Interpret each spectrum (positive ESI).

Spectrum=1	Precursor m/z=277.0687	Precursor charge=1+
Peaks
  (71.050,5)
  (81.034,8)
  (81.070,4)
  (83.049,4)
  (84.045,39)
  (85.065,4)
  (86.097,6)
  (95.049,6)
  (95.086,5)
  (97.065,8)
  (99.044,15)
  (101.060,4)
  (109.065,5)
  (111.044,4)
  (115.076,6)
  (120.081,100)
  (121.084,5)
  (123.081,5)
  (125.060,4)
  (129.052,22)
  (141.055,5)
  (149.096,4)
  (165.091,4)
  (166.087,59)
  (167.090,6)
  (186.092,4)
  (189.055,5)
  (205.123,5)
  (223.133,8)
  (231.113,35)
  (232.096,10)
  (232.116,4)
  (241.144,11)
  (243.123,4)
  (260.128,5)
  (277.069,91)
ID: Fragments with one fitting formula: 141.055 C7H9O3+, 115.076 C6H11O2+, 109.065 C7H9O+, 99.044 C5H7O2+, 97.065 C6H9O+, 95.086 C7H11+, 95.049 C6H7O+, 86.097 C5H12N+, 84.045 C4H6NO+, 81.034 C5H5O+, 71.050 C4H7O+. Possible markers: 84.045 (glutamate or glutamine fragment). tR 2.7 min.

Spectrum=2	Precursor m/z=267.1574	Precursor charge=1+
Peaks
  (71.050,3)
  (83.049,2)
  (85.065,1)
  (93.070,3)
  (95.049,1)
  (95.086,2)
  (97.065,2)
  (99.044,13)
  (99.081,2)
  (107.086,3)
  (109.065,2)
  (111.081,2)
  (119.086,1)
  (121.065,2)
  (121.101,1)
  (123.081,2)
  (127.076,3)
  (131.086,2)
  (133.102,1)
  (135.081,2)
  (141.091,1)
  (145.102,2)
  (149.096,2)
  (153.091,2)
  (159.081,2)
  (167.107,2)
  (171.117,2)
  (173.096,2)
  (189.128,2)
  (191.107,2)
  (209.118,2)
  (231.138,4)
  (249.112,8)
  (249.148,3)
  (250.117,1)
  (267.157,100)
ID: Likely formula C13H24O4 ([M+Na]+, ion C13H24NaO4+). This ion alone may not settle the call. tR 2.8 min.
Peaks: 267.157 = C13H24NaO4+ precursor; 189.128 = C13H17O+ loss of H7NaO3; 171.117 = C13H15+ loss of H9NaO4; 167.107 = C10H15O2+; 153.091 = C9H13O2+; 149.096 = C10H13O+; 145.102 = C11H13+; 141.091 = C8H13O2+; 135.081 = C9H11O+; 133.102 = C10H13+; 131.086 = C10H11+; 127.076 = C7H11O2+; 123.081 = C8H11O+; 121.101 = C9H13+; 121.065 = C8H9O+; 119.086 = C9H11+; 111.081 = C7H11O+; 109.065 = C7H9O+; 107.086 = C8H11+; 99.081 = C6H11O+; 99.044 = C5H7O2+; 97.065 = C6H9O+; 95.086 = C7H11+; 95.049 = C6H7O+; 93.070 = C7H9+; 85.065 = C5H9O+; 83.049 = C5H7O+; 71.050 = C4H7O+

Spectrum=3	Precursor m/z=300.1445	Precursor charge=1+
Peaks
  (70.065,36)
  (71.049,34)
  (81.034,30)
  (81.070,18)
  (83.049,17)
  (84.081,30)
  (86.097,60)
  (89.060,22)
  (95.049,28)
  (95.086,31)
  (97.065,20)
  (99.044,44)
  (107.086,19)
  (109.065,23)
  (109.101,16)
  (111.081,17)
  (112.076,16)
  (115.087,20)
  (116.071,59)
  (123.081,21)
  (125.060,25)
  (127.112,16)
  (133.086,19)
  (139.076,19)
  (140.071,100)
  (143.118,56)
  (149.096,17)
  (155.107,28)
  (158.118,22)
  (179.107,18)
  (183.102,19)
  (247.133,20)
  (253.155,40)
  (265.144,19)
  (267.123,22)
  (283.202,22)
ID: Tentative composition C14H22NO6+. tR 2.7 min.
Peaks: 183.102 = C10H15O3+; 179.107 = C11H15O2+; 158.118 = C8H16NO2+; 155.107 = C9H15O2+; 149.096 = C10H13O+; 140.071 = C7H10NO2+; 139.076 = C8H11O2+; 133.086 = C6H13O3+; 127.112 = C8H15O+; 125.060 = C7H9O2+; 123.081 = C8H11O+; 116.071 = C5H10NO2+; 112.076 = C6H10NO+; 111.081 = C7H11O+; 109.101 = C8H13+; 109.065 = C7H9O+; 107.086 = C8H11+; 99.044 = C5H7O2+; 97.065 = C6H9O+; 95.086 = C7H11+; 95.049 = C6H7O+; 89.060 = C4H9O2+; 86.097 = C5H12N+; 84.081 = C5H10N+; 83.049 = C5H7O+; 81.070 = C6H9+; 81.034 = C5H5O+; 71.049 = C4H7O+; 70.065 = C4H8N+

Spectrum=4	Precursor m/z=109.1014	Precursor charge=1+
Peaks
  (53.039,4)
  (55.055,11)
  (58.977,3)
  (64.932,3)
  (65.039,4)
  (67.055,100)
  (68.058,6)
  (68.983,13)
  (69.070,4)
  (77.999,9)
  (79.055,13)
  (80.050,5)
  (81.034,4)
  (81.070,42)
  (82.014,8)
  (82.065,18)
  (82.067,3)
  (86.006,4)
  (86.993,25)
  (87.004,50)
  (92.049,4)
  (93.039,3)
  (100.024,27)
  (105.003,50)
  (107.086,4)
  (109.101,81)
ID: Ion formula C8H13+; adduct and structure open. A better scan would help confirm this. tR 2.8 min.

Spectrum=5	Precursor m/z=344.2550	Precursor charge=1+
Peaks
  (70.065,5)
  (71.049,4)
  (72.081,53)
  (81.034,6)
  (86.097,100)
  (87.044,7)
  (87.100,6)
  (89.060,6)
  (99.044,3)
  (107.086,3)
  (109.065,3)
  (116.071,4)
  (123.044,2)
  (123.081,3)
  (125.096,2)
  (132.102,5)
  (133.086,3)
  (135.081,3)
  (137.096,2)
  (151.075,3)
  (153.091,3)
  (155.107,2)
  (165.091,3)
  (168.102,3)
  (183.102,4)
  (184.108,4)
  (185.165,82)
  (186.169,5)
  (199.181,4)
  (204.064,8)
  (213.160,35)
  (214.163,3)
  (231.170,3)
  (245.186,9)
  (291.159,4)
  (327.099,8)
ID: Tentatively Val-Leu-Ile, CCC(C)C(NC(=O)C(CC(C)C)NC(=O)C(N)C(C)C)C(=O)O or a related isomer (C17H33N3O4, [M+H]+). Class: Polypeptides. tR 2.7 min.
Ranked candidates for C17H33N3O4 [M+H]+: 0.06 Val-Ile-Ile, CCC(C)C(NC(=O)C(NC(=O)C(N)C(C)C)C(C)CC)C(=O)O; 0.04 Val-Ile-Leu, CCC(C)C(NC(=O)C(N)C(C)C)C(=O)NC(CC(C)C)C(=O)O; 0.03 Val-Leu-Ile, CCC(C)C(NC(=O)C(CC(C)C)NC(=O)C(N)C(C)C)C(=O)O; 0.87 other
Peaks: 245.186 = C12H25N2O3+ loss of C5H9NO; 213.160 = C11H21N2O2+; 185.165 = C10H21N2O+; 132.102 = C6H14NO2+; 116.071 = C5H10NO2+; 87.044 = C4H7O2+; 86.097 = C5H12N+; 81.034 = C5H5O+; 72.081 = C4H10N+; 70.065 = C4H8N+

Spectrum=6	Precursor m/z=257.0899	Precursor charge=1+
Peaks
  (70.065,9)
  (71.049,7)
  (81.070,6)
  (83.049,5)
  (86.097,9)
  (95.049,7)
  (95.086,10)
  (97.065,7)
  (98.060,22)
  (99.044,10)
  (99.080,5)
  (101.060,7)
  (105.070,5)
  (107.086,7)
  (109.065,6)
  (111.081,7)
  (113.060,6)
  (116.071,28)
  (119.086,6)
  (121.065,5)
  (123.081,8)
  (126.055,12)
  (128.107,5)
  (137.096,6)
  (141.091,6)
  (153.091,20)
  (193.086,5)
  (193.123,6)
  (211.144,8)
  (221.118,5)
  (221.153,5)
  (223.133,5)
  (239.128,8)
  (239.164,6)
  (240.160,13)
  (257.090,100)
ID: Likely formula C12H14N2O3 ([M+Na]+, ion C12H14N2NaO3+). A better scan would help confirm this. tR 2.8 min.
Peaks: 257.090 = C12H14N2NaO3+ precursor; 193.086 = C11H13O3+ loss of CHN2Na; 153.091 = C9H13O2+; 141.091 = C8H13O2+; 137.096 = C9H13O+; 126.055 = C6H8NO2+; 123.081 = C8H11O+; 121.065 = C8H9O+; 119.086 = C9H11+; 116.071 = C5H10NO2+; 113.060 = C6H9O2+; 111.081 = C7H11O+; 109.065 = C7H9O+; 107.086 = C8H11+; 105.070 = C8H9+; 101.060 = C5H9O2+; 99.080 = C6H11O+; 99.044 = C5H7O2+; 98.060 = C5H8NO+; 97.065 = C6H9O+; 95.086 = C7H11+; 95.049 = C6H7O+; 83.049 = C5H7O+; 81.070 = C6H9+; 71.049 = C4H7O+; 70.065 = C4H8N+

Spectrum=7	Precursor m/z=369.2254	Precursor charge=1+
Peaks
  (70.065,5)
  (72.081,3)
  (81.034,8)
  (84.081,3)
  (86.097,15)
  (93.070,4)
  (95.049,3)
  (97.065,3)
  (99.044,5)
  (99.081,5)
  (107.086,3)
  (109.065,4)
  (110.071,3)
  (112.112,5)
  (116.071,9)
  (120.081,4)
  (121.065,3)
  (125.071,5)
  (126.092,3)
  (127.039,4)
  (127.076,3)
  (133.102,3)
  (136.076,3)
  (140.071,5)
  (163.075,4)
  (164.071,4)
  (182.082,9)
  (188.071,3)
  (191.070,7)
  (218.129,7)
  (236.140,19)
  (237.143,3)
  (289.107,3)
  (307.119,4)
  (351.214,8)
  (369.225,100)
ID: Losses from the precursor: H2O to 351.214. Ranked ion formulas (unconfirmed): C16H29N6O4+ (96% of fragment height). The first would be C16H28N6O4 as [M+H]+. Under C16H29N6O4+: main product ions: 351.214 C16H27N6O3+, 236.140 C12H18N3O2+, 218.129 C12H16N3O+, 191.070 C11H11O3+, 188.071 C11H10NO2+, 182.082 C9H12NO3+, 164.071 C9H10NO2+, 163.075 C10H11O2+, 140.071 C7H10NO2+, 136.076 C8H10NO+, 133.102 C10H13+, 127.076 C7H11O2+, 127.039 C6H7O3+, 126.092 C7H12NO+, 125.071 C6H9N2O+, 121.065 C8H9O+, 120.081 C8H10N+, 116.071 C5H10NO2+, 112.112 C7H14N+, 110.071 C5H8N3+, 109.065 C7H9O+, 107.086 C8H11+, 99.081 C6H11O+, 99.044 C5H7O2+, 97.065 C6H9O+, 95.049 C6H7O+, 93.070 C7H9+, 86.097 C5H12N+, 84.081 C5H10N+, 81.034 C5H5O+, 72.081 C4H10N+, 70.065 C4H8N+. tR 2.8 min.

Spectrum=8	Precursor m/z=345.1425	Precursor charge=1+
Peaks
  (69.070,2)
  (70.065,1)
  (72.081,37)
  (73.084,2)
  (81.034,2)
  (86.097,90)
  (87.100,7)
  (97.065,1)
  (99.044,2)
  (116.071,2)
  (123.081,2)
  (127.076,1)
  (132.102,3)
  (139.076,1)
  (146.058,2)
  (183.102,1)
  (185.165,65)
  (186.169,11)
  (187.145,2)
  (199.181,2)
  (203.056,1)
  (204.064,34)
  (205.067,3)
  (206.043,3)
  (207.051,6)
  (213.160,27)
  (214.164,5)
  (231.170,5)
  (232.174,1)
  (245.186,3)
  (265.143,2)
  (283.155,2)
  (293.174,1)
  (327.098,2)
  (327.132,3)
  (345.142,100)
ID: Tentative composition C16H22N2NaO5+. This ion alone may not settle the call. tR 2.7 min.
Peaks: 345.142 = C16H22N2NaO5+ precursor; 204.064 = C9H11NNaO3+; 86.097 = C5H12N+; 72.081 = C4H10N+

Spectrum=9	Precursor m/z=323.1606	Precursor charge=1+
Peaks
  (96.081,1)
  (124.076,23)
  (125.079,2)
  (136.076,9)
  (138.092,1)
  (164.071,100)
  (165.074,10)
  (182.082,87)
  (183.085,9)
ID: Tentative composition C16H23N2O5+. tR 2.7 min.
Peaks: 182.082 = C9H12NO3+; 164.071 = C9H10NO2+; 136.076 = C8H10NO+; 124.076 = C7H10NO+

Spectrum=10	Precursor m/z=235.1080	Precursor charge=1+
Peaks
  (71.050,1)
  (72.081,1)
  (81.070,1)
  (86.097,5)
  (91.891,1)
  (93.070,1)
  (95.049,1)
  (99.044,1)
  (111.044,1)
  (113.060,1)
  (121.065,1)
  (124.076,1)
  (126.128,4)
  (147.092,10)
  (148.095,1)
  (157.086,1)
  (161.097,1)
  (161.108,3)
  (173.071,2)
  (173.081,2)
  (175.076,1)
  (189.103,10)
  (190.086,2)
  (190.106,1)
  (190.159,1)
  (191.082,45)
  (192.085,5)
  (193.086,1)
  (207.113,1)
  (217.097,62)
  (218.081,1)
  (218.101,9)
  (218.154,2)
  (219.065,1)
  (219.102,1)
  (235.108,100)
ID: Tentatively 4-(2-hydroxyethyl)-6,7-dimethyl-1H-quinoxaline-2,3-dione, Cc1cc2[nH]c(=O)c(=O)n(CCO)c2cc1C (C12H14N2O3, [M+H]+). tR 2.8 min.
Ranked candidates for C12H14N2O3 [M+H]+: 0.54 4-(2-hydroxyethyl)-6,7-dimethyl-1H-quinoxaline-2,3-dione, Cc1cc2[nH]c(=O)c(=O)n(CCO)c2cc1C; 0.46 other
Peaks: 235.108 = C12H15N2O3+ precursor; 217.097 = C12H13N2O2+ loss of H2O; 191.082 = C10H11N2O2+ loss of C2H4O; 189.103 = C11H13N2O+ loss of CH2O2; 161.108 = C10H13N2+ loss of C2H2O3; 147.092 = C9H11N2+ loss of C3H4O3

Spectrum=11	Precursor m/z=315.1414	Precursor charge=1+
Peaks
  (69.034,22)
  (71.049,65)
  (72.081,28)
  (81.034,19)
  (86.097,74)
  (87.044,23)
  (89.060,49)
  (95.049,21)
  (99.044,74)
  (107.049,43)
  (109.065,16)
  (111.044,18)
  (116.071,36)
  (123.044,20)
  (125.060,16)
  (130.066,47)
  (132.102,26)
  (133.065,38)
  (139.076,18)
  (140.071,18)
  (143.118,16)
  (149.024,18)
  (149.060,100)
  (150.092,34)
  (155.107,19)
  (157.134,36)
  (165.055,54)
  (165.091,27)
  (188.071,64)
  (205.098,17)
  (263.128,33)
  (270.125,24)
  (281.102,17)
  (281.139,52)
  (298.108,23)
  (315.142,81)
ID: Fragments with one fitting formula: 157.134 C8H17N2O+, 155.107 C9H15O2+, 150.092 C9H12NO+, 143.118 C7H15N2O+, 140.071 C7H10NO2+, 139.076 C8H11O2+, 132.102 C6H14NO2+, 130.066 C9H8N+, 125.060 C7H9O2+, 123.044 C7H7O2+, 116.071 C5H10NO2+, 111.044 C6H7O2+, 109.065 C7H9O+, 107.049 C7H7O+, 99.044 C5H7O2+, 95.049 C6H7O+, 89.060 C4H9O2+, 87.044 C4H7O2+, 86.097 C5H12N+, 81.034 C5H5O+, 72.081 C4H10N+, 71.049 C4H7O+, 69.034 C4H5O+. Possible markers: 130.066 (indole methylene), 89.060 (polyethylene glycol unit), 86.097 (leucine or isoleucine immonium). Ranked ion formulas (unconfirmed): C11H19N6O5+ (81% of fragment height). tR 2.8 min.

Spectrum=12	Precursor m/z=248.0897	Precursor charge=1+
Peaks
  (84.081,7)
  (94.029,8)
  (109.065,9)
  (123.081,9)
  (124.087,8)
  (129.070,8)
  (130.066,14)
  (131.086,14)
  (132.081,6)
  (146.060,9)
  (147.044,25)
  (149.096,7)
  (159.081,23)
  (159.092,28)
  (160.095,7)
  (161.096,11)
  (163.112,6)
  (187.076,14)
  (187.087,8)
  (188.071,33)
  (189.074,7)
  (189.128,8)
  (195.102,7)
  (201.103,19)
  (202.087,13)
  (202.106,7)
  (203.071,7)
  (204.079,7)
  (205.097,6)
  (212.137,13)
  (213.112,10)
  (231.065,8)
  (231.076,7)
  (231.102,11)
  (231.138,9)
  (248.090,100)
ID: Tentatively Etilevodopa, CCOC(=O)C(N)Cc1ccc(O)c(O)c1 (C11H15NO4, [M+Na]+). tR 2.9 min.

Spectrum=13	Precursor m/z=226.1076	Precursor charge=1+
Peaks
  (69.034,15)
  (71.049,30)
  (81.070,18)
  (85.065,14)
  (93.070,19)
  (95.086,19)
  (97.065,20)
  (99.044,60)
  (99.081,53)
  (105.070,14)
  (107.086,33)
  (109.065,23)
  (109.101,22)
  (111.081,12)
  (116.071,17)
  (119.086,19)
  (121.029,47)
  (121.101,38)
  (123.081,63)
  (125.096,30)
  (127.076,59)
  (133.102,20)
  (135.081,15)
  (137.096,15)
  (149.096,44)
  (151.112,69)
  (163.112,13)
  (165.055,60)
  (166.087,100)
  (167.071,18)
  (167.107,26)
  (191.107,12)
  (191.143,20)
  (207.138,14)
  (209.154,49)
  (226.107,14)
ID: Likely formula C11H15NO4 ([M+H]+, ion C11H16NO4+). tR 2.8 min.
Peaks: 226.107 = C11H16NO4+ precursor; 167.107 = C10H15O2+ loss of CHNO2; 167.071 = C9H11O3+ loss of C2H5NO; 166.087 = C9H12NO2+ loss of C2H4O2; 165.055 = C9H9O3+ loss of C2H7NO; 151.112 = C10H15O+ loss of CHNO3; 149.096 = C10H13O+ loss of CH3NO3; 137.096 = C9H13O+ loss of C2H3NO3; 135.081 = C9H11O+ loss of C2H5NO3; 133.102 = C10H13+ loss of CH3NO4; 127.076 = C7H11O2+ loss of C4H5NO2; 125.096 = C8H13O+; 123.081 = C8H11O+; 121.101 = C9H13+; 121.029 = C7H5O2+; 119.086 = C9H11+; 116.071 = C5H10NO2+; 111.081 = C7H11O+; 109.101 = C8H13+; 109.065 = C7H9O+; 107.086 = C8H11+; 105.070 = C8H9+; 99.081 = C6H11O+; 99.044 = C5H7O2+; 97.065 = C6H9O+; 95.086 = C7H11+; 93.070 = C7H9+; 85.065 = C5H9O+; 81.070 = C6H9+; 71.049 = C4H7O+; 69.034 = C4H5O+

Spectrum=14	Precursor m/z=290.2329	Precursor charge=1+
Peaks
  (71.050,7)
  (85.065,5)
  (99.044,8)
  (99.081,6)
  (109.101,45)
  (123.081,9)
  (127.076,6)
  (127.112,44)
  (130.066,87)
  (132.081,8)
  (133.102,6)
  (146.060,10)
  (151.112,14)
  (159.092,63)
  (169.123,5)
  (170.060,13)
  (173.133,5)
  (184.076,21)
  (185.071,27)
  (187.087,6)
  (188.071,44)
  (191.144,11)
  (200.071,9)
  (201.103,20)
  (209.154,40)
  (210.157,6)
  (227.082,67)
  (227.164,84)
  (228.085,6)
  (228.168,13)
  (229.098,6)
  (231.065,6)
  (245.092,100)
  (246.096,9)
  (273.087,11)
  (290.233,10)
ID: Likely formula C15H28O4 ([M+NH4]+, ion C15H32NO4+). Much of the strong signal is not assigned to this ion. tR 2.8 min.

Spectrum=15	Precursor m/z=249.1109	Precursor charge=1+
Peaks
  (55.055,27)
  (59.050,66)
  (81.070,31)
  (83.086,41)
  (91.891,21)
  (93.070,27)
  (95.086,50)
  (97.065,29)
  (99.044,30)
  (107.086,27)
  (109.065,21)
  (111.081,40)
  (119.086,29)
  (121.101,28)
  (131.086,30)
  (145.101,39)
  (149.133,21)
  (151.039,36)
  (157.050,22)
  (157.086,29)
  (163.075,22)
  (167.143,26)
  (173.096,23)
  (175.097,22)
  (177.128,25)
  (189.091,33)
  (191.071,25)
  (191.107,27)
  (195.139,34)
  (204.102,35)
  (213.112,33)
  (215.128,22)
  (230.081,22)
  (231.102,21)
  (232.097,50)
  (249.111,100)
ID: Tentative composition C12H18NaO4+. This ion alone may not settle the call. tR 2.7 min.
Peaks: 249.111 = C12H18NaO4+ precursor; 213.112 = C11H17O4+ loss of CHNa; 191.107 = C12H15O2+ loss of H3NaO2; 189.091 = C12H13O2+ loss of H5NaO2; 175.097 = C8H15O4+ loss of C4H3Na; 173.096 = C12H13O+ loss of H5NaO3; 163.075 = C10H11O2+ loss of C2H7NaO2; 157.086 = C8H13O3+ loss of C4H5NaO; 157.050 = C7H9O4+ loss of C5H9Na; 151.039 = C8H7O3+ loss of C4H11NaO; 145.101 = C11H13+; 131.086 = C10H11+; 121.101 = C9H13+; 119.086 = C9H11+; 111.081 = C7H11O+; 109.065 = C7H9O+; 107.086 = C8H11+; 99.044 = C5H7O2+; 97.065 = C6H9O+; 95.086 = C7H11+; 93.070 = C7H9+; 83.086 = C6H11+; 81.070 = C6H9+; 59.050 = C3H7O+; 55.055 = C4H7+

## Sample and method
Sample origin: Homo sapiens
Acquired on: Q Exactive
Study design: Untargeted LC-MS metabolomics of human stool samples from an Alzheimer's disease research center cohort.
Sample: material: stool
Study: U19 Stanford ADRC Samples
Keywords: metabolomics, stool samples
